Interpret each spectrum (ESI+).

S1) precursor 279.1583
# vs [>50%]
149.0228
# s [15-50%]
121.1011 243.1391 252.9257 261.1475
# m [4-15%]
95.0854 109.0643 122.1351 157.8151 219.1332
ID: Losses from the precursor: H2O to 261.1475. C16H23O4+; most likely C16H22O4 as [M+H]+. No structure assigned. Observed at 25 s.

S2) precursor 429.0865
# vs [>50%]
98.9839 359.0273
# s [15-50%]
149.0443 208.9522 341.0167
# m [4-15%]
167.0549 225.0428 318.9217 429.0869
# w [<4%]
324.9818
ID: Reads as siloxane background ion. Observed at 52 s.

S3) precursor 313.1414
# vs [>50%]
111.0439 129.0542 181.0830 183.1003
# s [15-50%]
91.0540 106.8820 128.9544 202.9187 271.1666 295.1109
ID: Ion formula probably C19H21O4+. The call may need more than this one scan. Observed at 61 s.

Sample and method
Sample origin: Homo sapiens
Instrument: LTQ Orbitrap Velos
Material: primary lung fibroblasts
Method: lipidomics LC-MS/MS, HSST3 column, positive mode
Time: 36 h
Treatment: mock infection (control)
Data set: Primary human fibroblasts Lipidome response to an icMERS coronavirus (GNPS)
